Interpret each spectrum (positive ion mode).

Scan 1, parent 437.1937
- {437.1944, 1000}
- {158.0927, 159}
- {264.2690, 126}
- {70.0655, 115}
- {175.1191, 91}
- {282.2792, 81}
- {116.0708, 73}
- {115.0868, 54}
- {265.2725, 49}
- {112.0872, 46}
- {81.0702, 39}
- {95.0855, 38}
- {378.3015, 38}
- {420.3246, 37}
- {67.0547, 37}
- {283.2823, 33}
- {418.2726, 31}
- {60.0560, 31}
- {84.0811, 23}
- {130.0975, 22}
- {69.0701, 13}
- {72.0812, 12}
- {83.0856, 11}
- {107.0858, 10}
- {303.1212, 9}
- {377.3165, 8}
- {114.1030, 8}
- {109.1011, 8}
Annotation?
By mass alone: 158.0927 C6H12N3O2+, 130.0975 C5H12N3O+, 116.0708 C5H10NO2+, 115.0868 C5H11N2O+, 112.0872 C5H10N3+, 107.0858 C8H11+, 95.0855 C7H11+, 84.0811 C5H10N+, 83.0856 C6H11+, 81.0702 C6H9+, 72.0812 C4H10N+, 70.0655 C4H8N+, 69.0701 C5H9+, 67.0547 C5H7+. Formula: undetermined. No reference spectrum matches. Retention 5.9 min.

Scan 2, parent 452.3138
- {104.1072, 1000} = C5H14NO+
- {452.3146, 845} = precursor
- {86.0967, 521} = C5H12N+
- {184.0737, 411} = C5H15NO4P+
- {125.0001, 288} = C2H6O4P+
- {181.0264, 249} = C5H10O5P+
- {240.1001, 151} = C8H19NO5P+
- {60.0813, 77} = C3H10N+
- {105.1107, 29}
- {311.2577, 20}
Identity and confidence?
Likely formula C22H46NO6P ([M+H]+, ion C22H47NO6P+). Likely class: Glycerophospholipids. Retention 5.8 min.

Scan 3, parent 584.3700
- {104.1071, 1000} = C5H14NO+
- {184.0736, 191} = C5H15NO4P+
- {86.0968, 187} = C5H12N+
- {125.0000, 57} = C2H6O4P+
- {60.0813, 48} = C3H10N+
- {584.3731, 32} = precursor
- {70.0655, 31}
- {221.1785, 31}
- {105.1101, 30}
- {299.1398, 27}
- {282.0679, 25}
- {367.2371, 25}
- {70.1016, 20}
What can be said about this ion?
Ion formula probably C31H55NO7P+. Retention 6.0 min.

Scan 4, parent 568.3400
- {184.0737, 1000} = C5H15NO4P+
- {104.1071, 216} = C5H14NO+
- {86.0966, 155} = C5H12N+
- {125.0001, 69} = C2H6O4P+
- {60.0812, 30}
- {146.9822, 29}
Annotation?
A weak lead: LPC 22:6, C30H50NO7P, [M+H]+. Retention 5.9 min.

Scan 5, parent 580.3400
- {179.0488, 1000}
- {76.0219, 739} = C2H6NS+
- {81.0701, 644} = C6H9+
- {162.0224, 608} = C5H8NO3S+
- {95.0857, 349} = C7H11+
- {233.0600, 258}
- {69.0704, 136} = C5H9+
- {308.0896, 135} = C13H14N3O6+
- {121.1013, 134} = C9H13+
- {109.1014, 122} = C8H13+
- {93.0703, 100} = C7H9+
- {86.0968, 96} = C5H12N+
- {104.1074, 89} = C5H14NO+
- {517.4918, 83}
- {107.0858, 76} = C8H11+
- {163.1194, 70}
- {364.9927, 69}
- {201.0688, 66} = C8H13N2O2S+
- {208.0022, 66} = C4H6N3O5S+
- {70.0654, 60} = C4H8N+
- {67.0546, 54} = C5H7+
Best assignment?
Tentatively CC(C)=CCCC(C)=CCCC(C)=CCCC(C)=CCSCC(NC(=O)CCC(N)C(=O)O)C(=O)NCC(=O)O or a related isomer (C30H49N3O6S, [M+H]+). Retention 6.1 min.
Chance of each structure for C30H49N3O6S [M+H]+: CC(C)=CCCC(C)=CCCC(C)=CCCC(C)=CCSCC(NC(=O)CCC(N)C(=O)O)C(=O)NCC(=O)O (0.51) | CC(C)=CCCC(C)=CCCC(C)=CCCC(C)=CCNC(CCC(=O)NC(CS)C(=O)NCC(=O)O)C(=O)O (0.08) | something else (0.41)

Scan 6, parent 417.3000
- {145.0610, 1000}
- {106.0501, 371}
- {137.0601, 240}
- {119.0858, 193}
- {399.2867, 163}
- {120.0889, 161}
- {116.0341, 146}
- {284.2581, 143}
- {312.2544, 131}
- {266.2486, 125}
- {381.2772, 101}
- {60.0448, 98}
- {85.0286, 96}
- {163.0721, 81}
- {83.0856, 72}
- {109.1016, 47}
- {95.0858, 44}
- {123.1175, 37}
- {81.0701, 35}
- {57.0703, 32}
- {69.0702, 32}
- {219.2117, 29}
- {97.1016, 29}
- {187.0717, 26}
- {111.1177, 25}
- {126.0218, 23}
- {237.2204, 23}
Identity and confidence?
By mass alone: 145.0610 C5H9N2O3+, 119.0858 C9H11+, 116.0341 C4H6NO3+, 106.0501 C3H8NO3+, 85.0286 C4H5O2+, 83.0856 C6H11+, 60.0448 C2H6NO+. Formula: undetermined. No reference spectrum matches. Retention 5.9 min.

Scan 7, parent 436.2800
- {264.2687, 1000} = C18H34N+
- {282.2792, 560} = C18H36NO+
- {436.2813, 362} = precursor
- {84.0811, 276} = C5H10N+
- {418.2737, 267} = C21H41NO5P+
- {81.0701, 169} = C6H9+
- {95.0856, 157} = C7H11+
- {231.0295, 149}
- {158.0929, 117}
- {70.0656, 70} = C4H8N+
- {265.2722, 68}
- {83.0857, 62} = C6H11+
- {129.1025, 60}
- {116.0706, 57} = C5H10NO2+
- {97.1012, 47} = C7H13+
- {69.0703, 47} = C5H9+
- {55.0548, 46} = C4H7+
- {67.0548, 44} = C5H7+
- {224.7895, 44}
- {106.0499, 43} = C3H8NO3+
- {109.1014, 43} = C8H13+
- {121.1016, 42} = C9H13+
- {362.2446, 41} = C18H37NO4P+
- {420.3194, 40}
- {86.0971, 35}
- {56.0499, 33}
- {93.0699, 32}
- {378.4483, 31}
What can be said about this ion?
A weak lead: LPE O-16:2, C21H42NO6P, [M+H]+. Retention 5.9 min.

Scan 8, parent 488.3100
- {104.1072, 1000} = C5H14NO+
- {429.2377, 562} = C20H39NaO6P+
- {86.0965, 217} = C5H12N+
- {488.3085, 53} = precursor
- {459.8720, 30}
- {430.2422, 29}
- {343.0773, 25}
- {146.9832, 24}
- {351.0035, 24}
- {179.9130, 22}
Which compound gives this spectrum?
Likely formula C23H48NO6P ([M+Na]+, ion C23H48NNaO6P+). Retention 6.1 min.

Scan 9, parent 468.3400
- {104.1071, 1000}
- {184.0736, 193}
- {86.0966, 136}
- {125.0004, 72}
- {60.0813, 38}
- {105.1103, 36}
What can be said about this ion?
By mass alone: 104.1071 C5H14NO+, 86.0966 C5H12N+. Formula: undetermined. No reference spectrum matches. Retention 6.0 min.

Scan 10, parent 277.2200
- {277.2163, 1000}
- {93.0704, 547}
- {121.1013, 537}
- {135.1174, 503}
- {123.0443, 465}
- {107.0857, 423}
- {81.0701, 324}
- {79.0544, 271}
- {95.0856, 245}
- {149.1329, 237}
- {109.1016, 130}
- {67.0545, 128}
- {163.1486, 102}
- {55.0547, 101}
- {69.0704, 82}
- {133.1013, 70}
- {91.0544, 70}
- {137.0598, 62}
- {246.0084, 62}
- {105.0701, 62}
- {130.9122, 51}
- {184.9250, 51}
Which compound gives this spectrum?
By mass alone: 69.0704 C5H9+, 67.0545 C5H7+, 55.0547 C4H7+. Tentative formulas, best first: C15H33O2S+ (score 0.17, explains 95%). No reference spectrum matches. Retention 5.8 min.

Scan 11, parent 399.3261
- {399.3264, 1000} = precursor
- {133.0612, 603}
- {95.0858, 436} = C7H11+
- {135.1170, 322} = C10H15+
- {109.1017, 314} = C8H13+
- {161.1328, 302} = C12H17+
- {81.0702, 291} = C6H9+
- {147.1176, 271} = C11H15+
- {215.1800, 254} = C16H23+
- {121.1016, 220} = C9H13+
- {175.1485, 215} = C13H19+
- {107.0857, 193} = C8H11+
- {87.0555, 191}
- {149.1328, 186} = C11H17+
- {133.1015, 165} = C10H13+
- {201.1644, 162} = C15H21+
- {119.0860, 156} = C9H11+
- {257.2268, 150} = C19H29+
- {203.1800, 146} = C15H23+
- {189.1638, 136} = C14H21+
- {123.1172, 86} = C9H15+
- {163.1476, 83} = C12H19+
- {93.0699, 79} = C7H9+
- {85.0287, 75} = C4H5O2+
- {187.1497, 71}
- {83.0861, 70} = C6H11+
- {211.2072, 68} = C14H27O+
- {67.0546, 62} = C5H7+
Which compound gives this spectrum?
Likely formula C27H46O4 ([M+H-2H2O]+, ion C27H43O2+). Retention 5.7 min.
Chance of each structure: 3beta,7beta-Dihydroxy-5beta-cholestan-26-oic acid, CC(CCCC(C)C1CCC2C3C(O)CC4CC(O)CCC4(C)C3CCC12C)C(=O)O as [M+H-2H2O]+ (0.10) | 3-hydroxy-5-cholestenoic acid, CC(CCCC(C)C1CCC2C3CC=C4CC(O)CCC4(C)C3CCC12C)C(=O)O as [M+H-H2O]+ (0.10) | something else (0.80)

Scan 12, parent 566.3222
- {146.9820, 1000} = C2H5NaO4P+
- {507.2493, 505} = C25H41NaO7P+
- {86.0967, 405} = C5H12N+
- {104.1072, 267} = C5H14NO+
- {383.2562, 179}
- {566.3223, 123} = precursor
- {361.2749, 108} = C23H37O3+
- {93.0700, 85} = C7H9+
- {67.0548, 80} = C5H7+
- {91.0545, 73} = C7H7+
- {119.0858, 70} = C9H11+
- {133.1015, 69} = C10H13+
- {81.0702, 68} = C6H9+
- {79.0545, 60} = C6H7+
- {508.2507, 56}
- {95.0858, 53} = C7H11+
- {107.0858, 49} = C8H11+
- {105.0698, 43} = C8H9+
- {129.0550, 35}
- {121.1018, 34}
- {69.0704, 26}
- {117.0701, 26}
- {131.0858, 26}
- {71.0734, 26}
- {109.1016, 24}
- {97.0650, 23}
Best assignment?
Likely formula C28H50NO7P ([M+Na]+, ion C28H50NNaO7P+). Likely class: Glycerophospholipids. Retention 5.9 min.

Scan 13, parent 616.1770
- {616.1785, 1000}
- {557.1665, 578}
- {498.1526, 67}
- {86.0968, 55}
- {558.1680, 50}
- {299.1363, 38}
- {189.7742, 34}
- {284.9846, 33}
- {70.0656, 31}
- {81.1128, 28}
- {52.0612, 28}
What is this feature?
By mass alone: 86.0968 C5H12N+, 70.0656 C4H8N+. Formula: undetermined. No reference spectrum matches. Retention 5.8 min.

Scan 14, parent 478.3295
- {104.1072, 1000} = C5H14NO+
- {478.3297, 724} = precursor
- {86.0966, 530} = C5H12N+
- {184.0736, 394} = C5H15NO4P+
- {125.0000, 337} = C2H6O4P+
- {181.0263, 206} = C5H10O5P+
- {337.2742, 201} = C21H37O3+
- {240.0999, 151} = C8H19NO5P+
- {60.0813, 94} = C3H10N+
- {306.2790, 79} = C20H36NO+
- {62.0606, 61} = C2H8NO+
- {81.0701, 50} = C6H9+
- {95.0859, 49} = C7H11+
- {67.0547, 44} = C5H7+
- {69.0702, 33}
- {109.1011, 29}
- {105.1106, 27}
- {71.0732, 26}
- {126.0221, 25}
What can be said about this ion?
A weak lead: LPC O-16:2, C24H48NO6P, [M+H]+. Retention 5.9 min.

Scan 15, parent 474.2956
- {104.1072, 1000} = C5H14NO+
- {415.2229, 676} = C19H37NaO6P+
- {86.0966, 257} = C5H12N+
- {474.2975, 124} = precursor
- {416.2248, 29}
- {146.9820, 26}
Annotation?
A weak lead: LPC O-14:1, C22H46NO6P, [M+Na]+. Retention 5.8 min.

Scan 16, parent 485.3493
- {485.3501, 1000} = precursor
- {70.0656, 236} = C4H8N+
- {175.1194, 215} = C6H15N4O2+
- {158.0928, 198} = C6H12N3O2+
- {112.0871, 84} = C5H10N3+
- {116.0709, 77} = C5H10NO2+
- {145.1016, 55} = C11H13+
- {299.2594, 50} = C18H35O3+
- {88.0395, 47} = C3H6NO2+
- {91.0546, 43} = C7H7+
- {59.0500, 42} = C3H7O+
- {67.0548, 41} = C5H7+
- {197.0231, 38}
- {109.1014, 38} = C8H13+
- {79.0544, 38} = C6H7+
- {250.0132, 37}
- {93.0703, 37} = C7H9+
- {105.0698, 37} = C8H9+
- {119.0861, 34} = C9H11+
- {95.8661, 34}
- {73.9828, 32}
What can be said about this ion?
Likely formula C28H44N4O3 ([M+H]+, ion C28H45N4O3+). Retention 5.8 min.

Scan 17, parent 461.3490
- {461.3494, 1000} = precursor
- {70.0656, 302} = C4H8N+
- {158.0927, 255} = C6H12N3O2+
- {175.1196, 246} = C6H15N4O2+
- {116.0710, 164} = C5H10NO2+
- {112.0871, 135} = C5H10N3+
- {119.0858, 123} = C9H11+
- {95.0856, 88} = C7H11+
- {126.0226, 85}
- {337.2527, 81} = C24H33O+
- {115.0869, 81} = C5H11N2O+
- {81.0701, 67} = C6H9+
- {91.0543, 61} = C7H7+
- {130.0976, 55} = C5H12N3O+
- {72.0810, 53} = C4H10N+
- {131.0857, 50} = C10H11+
- {93.0698, 47} = C7H9+
- {114.1028, 46} = C5H12N3+
- {133.1013, 46} = C10H13+
- {67.0546, 46} = C5H7+
- {79.0544, 45} = C6H7+
- {60.0561, 44}
- {121.1012, 43} = C9H13+
- {227.1440, 37} = C16H19O+
- {208.0642, 26}
- {109.1014, 26} = C8H13+
- {319.2430, 24} = C24H31+
- {203.1794, 22} = C15H23+
What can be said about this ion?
Likely the lipid FA 20:4 amide of arginine (C26H44N4O3, [M+H]+). Retention 5.8 min.

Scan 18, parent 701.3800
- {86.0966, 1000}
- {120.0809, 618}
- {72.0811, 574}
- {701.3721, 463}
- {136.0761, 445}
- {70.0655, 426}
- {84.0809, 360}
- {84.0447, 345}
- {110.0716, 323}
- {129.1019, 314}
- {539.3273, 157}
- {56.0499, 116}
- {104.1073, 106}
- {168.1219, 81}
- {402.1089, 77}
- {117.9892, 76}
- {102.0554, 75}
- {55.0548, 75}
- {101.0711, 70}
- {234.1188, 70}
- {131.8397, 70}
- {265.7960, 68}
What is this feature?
Precursor loses C6H10O5 to 539.3273. By mass alone: 136.0761 C8H10NO+, 104.1073 C5H14NO+, 102.0554 C4H8NO2+, 101.0711 C4H9N2O+, 86.0966 C5H12N+, 84.0809 C5H10N+, 84.0447 C4H6NO+, 72.0811 C4H10N+, 70.0655 C4H8N+, 56.0499 C3H6N+, 55.0548 C4H7+. Formula: undetermined. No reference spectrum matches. Retention 5.9 min.

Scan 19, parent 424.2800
- {252.2690, 1000} = C17H34N+
- {270.2795, 434} = C17H36NO+
- {424.2827, 181} = precursor
- {406.2736, 167} = C20H41NO5P+
- {84.0811, 164} = C5H10N+
- {253.2722, 99}
- {350.2462, 84} = C17H37NO4P+
- {95.0855, 71} = C7H11+
- {85.0285, 66} = C4H5O2+
- {81.0701, 57} = C6H9+
- {69.0704, 29}
- {83.0857, 26}
- {67.0548, 22}
- {109.1016, 21}
- {155.0106, 21}
- {97.1015, 21}
Best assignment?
Likely formula C20H42NO6P ([M+H]+, ion C20H43NO6P+). Retention 6.0 min.

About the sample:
Species: Mus musculus
MS platform: Q Exactive
Study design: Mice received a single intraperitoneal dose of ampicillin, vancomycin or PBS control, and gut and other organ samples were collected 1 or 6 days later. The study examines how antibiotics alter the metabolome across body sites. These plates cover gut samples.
Run details: extract: methanol-water (1:1); method: reverse phase C18, positive ESI, Q Exactive; material: colon
Study: ABX 3D Mouse Plates 1-16
Accession: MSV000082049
